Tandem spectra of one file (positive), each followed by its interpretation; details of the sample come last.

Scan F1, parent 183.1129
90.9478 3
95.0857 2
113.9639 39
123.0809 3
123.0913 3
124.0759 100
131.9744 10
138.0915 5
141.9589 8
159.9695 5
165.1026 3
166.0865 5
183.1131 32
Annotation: Tentative composition C9H15N2O2+. Estimated probability 0.79. It comes off at 2.0 min.
Annotated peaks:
  183.1131: C9H15N2O2+ (precursor)
  166.0865: C9H12NO2+ (NH3 lost)
  138.0915: C8H12NO+ (CH3NO lost)
  124.0759: C7H10NO+ (C2H5NO lost)

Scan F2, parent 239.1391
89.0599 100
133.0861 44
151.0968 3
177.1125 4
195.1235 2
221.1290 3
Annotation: C12H19N2O3+; most likely C12H18N2O3 as [M+H]+. No structure assigned. Estimated probability 0.86. It comes off at 2.3 min.
Ranked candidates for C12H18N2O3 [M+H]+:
  Secobarbital, C=CCC1(C(C)CCC)C(O)=NC(=O)N=C1O (15%)
  not listed (85%)

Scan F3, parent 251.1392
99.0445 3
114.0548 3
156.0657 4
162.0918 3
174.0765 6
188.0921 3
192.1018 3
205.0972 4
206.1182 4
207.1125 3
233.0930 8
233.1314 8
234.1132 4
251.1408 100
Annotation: Tentative composition C13H19N2O3+. Estimated probability 0.57. It comes off at 0.9 min.
Annotated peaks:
  251.1408: C13H19N2O3+ (precursor)
  234.1132: C13H16NO3+ (NH3 lost)
  207.1125: C11H15N2O2+ (C2H4O lost)
  206.1182: C12H16NO2+ (CH3NO lost)
  205.0972: C11H13N2O2+ (C2H6O lost)
  192.1018: C11H14NO2+ (C2H5NO lost)
  162.0918: C10H12NO+ (C3H7NO2 lost)
  156.0657: C7H10NO3+ (C6H9N lost)
  114.0548: C5H8NO2+
  99.0445: C5H7O2+

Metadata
Source given for the study: Ocean Environmental Samples
Instrument: Q Exactive
Method: Q Exactive
Study: 220420 EcoHABMBARI0421 EnvMetabOrbi
Repository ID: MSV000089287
